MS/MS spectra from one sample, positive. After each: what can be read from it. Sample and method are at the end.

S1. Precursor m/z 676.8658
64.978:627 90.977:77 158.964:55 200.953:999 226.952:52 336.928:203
Reads as inorganic or metal-containing ion. Retention 8.3 min.

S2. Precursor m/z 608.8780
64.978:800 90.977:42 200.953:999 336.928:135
Reads as inorganic or metal-containing ion. Retention 8.2 min.

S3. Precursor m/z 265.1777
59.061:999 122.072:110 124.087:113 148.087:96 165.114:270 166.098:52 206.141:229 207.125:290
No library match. Ranked ion formulas (unconfirmed): C12H21N6O+ (76% of fragment height). Small ions: 166.098 C8H12N3O+, 148.087 C8H10N3+, 59.061 C2H7N2+. Retention 8.3 min.

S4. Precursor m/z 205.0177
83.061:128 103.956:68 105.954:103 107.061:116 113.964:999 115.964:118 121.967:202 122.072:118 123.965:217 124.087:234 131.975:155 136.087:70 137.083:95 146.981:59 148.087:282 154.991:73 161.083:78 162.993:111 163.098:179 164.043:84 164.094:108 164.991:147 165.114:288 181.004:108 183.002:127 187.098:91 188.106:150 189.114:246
Reads as iron adduct ion (FeC7H9N4+). This scan alone may not settle the call. Retention 8.3 min.

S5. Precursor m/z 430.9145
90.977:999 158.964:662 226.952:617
Reads as salt cluster ion (C6H6O12Na7+). Retention 8.3 min.

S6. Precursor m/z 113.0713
54.034:97[C3H4N+ (loss of C2H5NO)] 56.050:69[C3H6N+ (loss of C2H3NO)] 58.066:140[C3H8N+ (loss of C2HNO)] 59.061:129[C2H7N2+ (loss of C3H2O)] 60.045:34[C2H6NO+ (loss of C3H3N)] 68.050:52[C4H6N+ (loss of CH3NO)] 69.045:379[C3H5N2+ (loss of C2H4O)] 70.066:273[C4H8N+ (loss of HNCO)] 71.030:132 71.061:164[C3H7N2+ (loss of C2H2O)] 72.081:120 72.938:233 79.997:63 83.061:756[C4H7N2+ (loss of CH2O)] 85.076:126[C4H9N2+ (loss of CO)] 89.002:394 90.001:185 90.948:73 91.001:47 95.061:170[C5H7N2+ (loss of H2O)] 96.081:128 97.076:77 98.008:105 99.006:71 113.071:999[precursor]
Ion C5H9N2O+, likely [M+H]+ of C5H8N2O; structure open. Retention 8.3 min.

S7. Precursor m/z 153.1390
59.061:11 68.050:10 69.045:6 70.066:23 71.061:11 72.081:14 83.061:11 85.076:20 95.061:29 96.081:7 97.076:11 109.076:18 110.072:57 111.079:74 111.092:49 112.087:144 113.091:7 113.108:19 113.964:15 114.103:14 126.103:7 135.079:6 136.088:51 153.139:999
Composition C9H17N2+; not identified further. Retention 8.3 min.

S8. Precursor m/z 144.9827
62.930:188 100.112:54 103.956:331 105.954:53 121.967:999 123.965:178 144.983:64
Reads as inorganic or metal-containing ion. Retention 8.2 min.

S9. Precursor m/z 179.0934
68.050:50[C4H6N+] 81.045:72[C4H5N2+ (loss of C4H6N2O)] 95.061:237[C5H7N2+ (loss of C3H4N2O)] 96.056:55[C4H6N3+ (loss of C4H5NO)] 97.076:46[C5H9N2+ (loss of C3H2N2O)] 110.072:86[C5H8N3+ (loss of C3H3NO)] 111.969:206 112.087:57[C5H10N3+ (loss of C3HNO)] 113.964:91 116.972:120 120.056:51[C6H6N3+ (loss of C2H5NO)] 128.951:46 136.088:106[C7H10N3+ (loss of HNCO)] 137.083:999[C6H9N4+ (loss of C2H2O)] 138.086:78 138.103:97 139.098:48 139.964:62 139.989:68 161.083:97[C8H9N4+ (loss of H2O)] 179.093:181[precursor]
Ion C8H11N4O+, likely [M+H]+ of C8H10N4O; structure open. Retention 8.2 min.

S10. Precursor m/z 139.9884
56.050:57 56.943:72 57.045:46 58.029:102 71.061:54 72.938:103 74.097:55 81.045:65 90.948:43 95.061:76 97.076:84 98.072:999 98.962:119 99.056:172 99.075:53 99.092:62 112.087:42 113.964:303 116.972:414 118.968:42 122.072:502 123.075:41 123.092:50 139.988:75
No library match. No formula scored well. Retention 8.2 min.

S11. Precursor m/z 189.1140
59.061:23[C2H7N2+] 66.034:50[C4H4N+] 67.030:216[C3H3N2+] 80.050:49[C5H6N+] 106.053:25 106.905:311 107.061:215[C6H7N2+ (loss of C4H6N2)] 108.056:21[C5H6N3+ (loss of C5H7N)] 108.905:212 121.966:23 123.965:28 124.087:40[C6H10N3+ (loss of C4H3N)] 125.980:21 147.079:24 147.932:175 148.088:320[C8H10N3+ (loss of C2H3N)] 148.996:108 149.014:115 149.083:351[C7H9N4+ (loss of C3H4)] 149.931:180 165.987:25 166.982:27 167.007:79 167.025:65 172.087:92[C10H10N3+ (loss of NH3)] 173.083:40[C9H9N4+ (loss of CH4)] 177.003:27 189.114:999[precursor]
Ion formula probably C10H13N4+. Another ion of the same compound would help confirm this. Retention 8.3 min.

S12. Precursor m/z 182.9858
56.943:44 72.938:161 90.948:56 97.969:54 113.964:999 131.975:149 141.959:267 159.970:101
Reads as inorganic or metal-containing ion. Retention 8.2 min.

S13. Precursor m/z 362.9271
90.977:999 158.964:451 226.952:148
Reads as salt cluster ion (C5H5O10Na6+). Retention 8.2 min.

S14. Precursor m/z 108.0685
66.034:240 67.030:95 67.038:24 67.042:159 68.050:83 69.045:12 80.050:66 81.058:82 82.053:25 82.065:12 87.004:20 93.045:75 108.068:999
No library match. No formula scored well. Losses from the precursor: HCN to 81.058. Small ions: 93.045 C5H5N2+, 80.050 C5H6N+, 69.045 C3H5N2+, 68.050 C4H6N+, 67.030 C3H3N2+, 66.034 C4H4N+. Retention 8.2 min.

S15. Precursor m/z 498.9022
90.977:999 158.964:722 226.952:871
Reads as salt cluster ion (C7H3O10F6Na6+). Retention 8.3 min.

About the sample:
Mass spectrometer: Q Exactive
Study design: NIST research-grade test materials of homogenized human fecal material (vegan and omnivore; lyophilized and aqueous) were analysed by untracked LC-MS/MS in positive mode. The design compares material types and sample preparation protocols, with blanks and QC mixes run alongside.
Run type: blank
Method: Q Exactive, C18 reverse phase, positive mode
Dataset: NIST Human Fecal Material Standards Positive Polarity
Keywords: Fecal, Stool, Omnivore Fecal Material, Vegan Fecal Material
Accession: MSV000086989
